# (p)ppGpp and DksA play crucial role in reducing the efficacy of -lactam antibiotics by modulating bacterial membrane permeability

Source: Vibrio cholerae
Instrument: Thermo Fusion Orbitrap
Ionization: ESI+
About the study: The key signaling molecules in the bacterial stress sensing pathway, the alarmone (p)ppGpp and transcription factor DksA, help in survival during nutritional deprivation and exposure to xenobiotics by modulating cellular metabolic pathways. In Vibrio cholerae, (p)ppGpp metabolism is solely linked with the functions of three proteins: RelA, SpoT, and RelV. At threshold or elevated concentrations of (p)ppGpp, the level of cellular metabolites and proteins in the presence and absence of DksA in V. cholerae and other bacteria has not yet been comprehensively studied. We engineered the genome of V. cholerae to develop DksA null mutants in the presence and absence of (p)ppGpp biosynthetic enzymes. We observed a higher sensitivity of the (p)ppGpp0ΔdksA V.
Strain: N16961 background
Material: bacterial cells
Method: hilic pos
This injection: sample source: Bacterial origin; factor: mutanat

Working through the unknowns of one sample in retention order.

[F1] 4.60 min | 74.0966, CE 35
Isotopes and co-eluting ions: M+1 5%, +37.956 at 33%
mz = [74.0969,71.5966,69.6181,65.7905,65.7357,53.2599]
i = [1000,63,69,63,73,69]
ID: Best ion formula, uncertain: C4H12N+. A better scan would help confirm this.

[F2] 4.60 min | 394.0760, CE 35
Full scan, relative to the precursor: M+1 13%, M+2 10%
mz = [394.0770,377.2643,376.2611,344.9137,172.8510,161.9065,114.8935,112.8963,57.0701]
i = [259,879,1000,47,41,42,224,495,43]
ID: Ion formula C13H17KN5O7+; adduct and structure open. This ion alone may not settle the call. Some main peaks are unassigned, so the spectrum may be mixed.

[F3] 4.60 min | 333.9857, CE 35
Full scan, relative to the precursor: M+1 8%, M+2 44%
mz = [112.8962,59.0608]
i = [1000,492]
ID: Reads as inorganic or metal-containing ion. A better scan would help confirm this.

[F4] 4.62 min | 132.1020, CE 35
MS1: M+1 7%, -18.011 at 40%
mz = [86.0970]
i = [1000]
annotation = ["C5H12N+ loss of CH2O2"]
ID: Likely formula C6H13NO2 ([M+H]+, ion C6H14NO2+). Likely class: Carboxylic acids and derivatives. A better scan would help confirm this.
Structure candidates for C6H13NO2 [M+H]+, most likely first: Leucine, CC(C)CC(N)C(=O)O 0.42 | Isoleucine, CCC(C)C(N)C(=O)O 0.11 | Norleucine, CCCCC(N)C(=O)O 0.03 | other 0.44

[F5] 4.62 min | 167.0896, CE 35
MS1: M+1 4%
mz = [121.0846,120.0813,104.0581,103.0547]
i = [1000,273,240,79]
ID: Ion formula C9H12NO2+; adduct and structure open. What was isolated is the M+1 isotope of that ion.

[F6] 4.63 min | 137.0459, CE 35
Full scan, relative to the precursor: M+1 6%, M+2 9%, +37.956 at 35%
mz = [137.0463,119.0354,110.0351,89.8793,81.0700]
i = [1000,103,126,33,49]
annotation = ["C5H5N4O+ (precursor)","C5H3N4+ loss of H2O","C4H4N3O+ loss of HCN","",""]
ID: [M+H]+ of C5H4N4O; a weak lead is Allopurinol, Oc1ncnc2n[nH]cc12 or something close to it.
Structure candidates for C5H4N4O [M+H]+, most likely first: Allopurinol, Oc1ncnc2n[nH]cc12 0.22 | Hypoxanthine, Oc1ncnc2nc[nH]c12 0.15 | other 0.63

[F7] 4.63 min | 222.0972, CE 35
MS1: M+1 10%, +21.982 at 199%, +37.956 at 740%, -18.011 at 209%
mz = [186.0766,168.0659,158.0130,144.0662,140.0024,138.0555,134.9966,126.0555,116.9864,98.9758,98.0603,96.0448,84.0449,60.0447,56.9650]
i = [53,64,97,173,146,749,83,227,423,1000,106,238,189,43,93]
annotation = ["C8H12NO4+ loss of 2 H2O","C8H10NO3+ loss of 3 H2O","","C6H10NO3+ loss of C2H6O3","","C7H8NO2+ loss of CH8O4","","C6H8NO2+ loss of C2H8O4","","","C5H8NO+ loss of C3H8O5","C5H6NO+ loss of C3H10O5","C4H6NO+ loss of C4H10O5","C2H6NO+ loss of C6H10O5",""]
ID: Ion formula C8H16NO6+; adduct and structure open. Likely class: Organooxygen compounds.

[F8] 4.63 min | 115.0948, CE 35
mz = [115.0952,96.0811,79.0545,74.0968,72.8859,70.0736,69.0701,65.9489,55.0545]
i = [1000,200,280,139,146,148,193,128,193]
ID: Tentatively Caprolactam, OC1=NCCCCC1 (C6H11NO, [M+H]+). What was isolated is the M+1 isotope of that ion. The spectrum may be mixed.

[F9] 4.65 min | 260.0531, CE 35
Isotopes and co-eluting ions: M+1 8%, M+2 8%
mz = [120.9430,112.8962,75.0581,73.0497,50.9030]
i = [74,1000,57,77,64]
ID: Ion formula C8H15KNO6+; adduct and structure open. This ion alone may not settle the call. Some main peaks are unassigned, so the spectrum may be mixed.

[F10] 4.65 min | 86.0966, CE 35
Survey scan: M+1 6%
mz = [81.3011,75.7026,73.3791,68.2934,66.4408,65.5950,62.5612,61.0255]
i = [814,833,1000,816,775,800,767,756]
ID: Ion formula C5H12N+; adduct and structure open. May be an in-source fragment. Some main peaks are unassigned, so the spectrum may be mixed.

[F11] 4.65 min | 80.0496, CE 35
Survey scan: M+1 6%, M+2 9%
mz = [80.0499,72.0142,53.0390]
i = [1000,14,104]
annotation = ["C5H6N+ (precursor)","","C4H5+ loss of HCN"]
ID: Ion formula C5H6N+; adduct and structure open. A better scan would help confirm this.

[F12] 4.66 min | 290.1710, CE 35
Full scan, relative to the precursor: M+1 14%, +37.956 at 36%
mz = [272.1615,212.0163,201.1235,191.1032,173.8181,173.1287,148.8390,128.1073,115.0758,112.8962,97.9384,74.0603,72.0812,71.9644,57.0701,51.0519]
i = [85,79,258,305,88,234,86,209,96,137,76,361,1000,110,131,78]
annotation = ["C12H22N3O4+ loss of H2O","","C9H17N2O3+ loss of C3H7NO2","C7H15N2O4+ loss of C5H9NO","","C8H17N2O2+ loss of C4H7NO3","","C7H14NO+ loss of C5H10N2O4","C6H11O2+ loss of C6H13N3O3","","","C3H8NO+","C4H10N+","","C4H9+",""]
ID: [M+H]+ of C12H23N3O5; a weak lead is Val-Thr-Ala, CC(NC(=O)C(NC(=O)C(N)C(C)C)C(C)O)C(=O)O or something close to it.
Structure candidates for C12H23N3O5 [M+H]+, most likely first: Val-Thr-Ala, CC(NC(=O)C(NC(=O)C(N)C(C)C)C(C)O)C(=O)O 0.26 | other 0.74

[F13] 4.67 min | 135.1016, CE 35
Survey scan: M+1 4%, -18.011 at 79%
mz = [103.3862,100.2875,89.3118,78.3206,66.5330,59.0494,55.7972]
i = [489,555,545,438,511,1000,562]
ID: Ion formula C6H15O3+; adduct and structure open. A better scan would help confirm this. Some main peaks are unassigned, so the spectrum may be mixed.

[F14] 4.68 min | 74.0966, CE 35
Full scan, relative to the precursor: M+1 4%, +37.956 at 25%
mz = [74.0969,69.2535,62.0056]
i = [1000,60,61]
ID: Best ion formula, uncertain: C4H12N+. A better scan would help confirm this.

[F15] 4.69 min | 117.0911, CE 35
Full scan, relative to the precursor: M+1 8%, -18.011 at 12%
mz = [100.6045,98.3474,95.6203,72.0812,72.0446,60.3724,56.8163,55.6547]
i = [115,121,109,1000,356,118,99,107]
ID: Best ion formula, uncertain: C6H13O2+. May be an in-source fragment. Some main peaks are unassigned, so the spectrum may be mixed.

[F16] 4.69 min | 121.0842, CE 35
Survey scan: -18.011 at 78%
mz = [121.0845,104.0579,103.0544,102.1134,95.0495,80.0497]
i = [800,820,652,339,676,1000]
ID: Ion formula C8H10N+; adduct and structure open. What was isolated is the M+1 isotope of that ion.

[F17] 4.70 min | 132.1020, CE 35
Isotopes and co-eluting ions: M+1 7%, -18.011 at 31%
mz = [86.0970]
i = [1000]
annotation = ["C5H12N+ loss of CH2O2"]
ID: Likely formula C6H13NO2 ([M+H]+, ion C6H14NO2+). Likely class: Carboxylic acids and derivatives. A better scan would help confirm this.
Structure candidates for C6H13NO2 [M+H]+, most likely first: Leucine, CC(C)CC(N)C(=O)O 0.28 | Isoleucine, CCC(C)C(N)C(=O)O 0.07 | Norleucine, CCCCC(N)C(=O)O 0.04 | other 0.61

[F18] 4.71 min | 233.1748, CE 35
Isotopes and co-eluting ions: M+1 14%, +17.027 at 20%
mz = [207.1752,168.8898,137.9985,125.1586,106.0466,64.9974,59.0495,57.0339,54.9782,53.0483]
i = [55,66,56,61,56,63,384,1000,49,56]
annotation = ["","","","","","","C3H7O+ loss of C9H18O3","C3H5O+ loss of C9H20O3","",""]
ID: Best ion formula, uncertain: C12H25O4+.

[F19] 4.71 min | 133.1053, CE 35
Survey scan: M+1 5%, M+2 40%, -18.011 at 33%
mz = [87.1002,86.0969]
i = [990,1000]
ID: Likely formula C6H13NO2 ([M+H]+, ion C6H14NO2+). Likely class: Carboxylic acids and derivatives. What was isolated is the M+1 isotope of that ion.
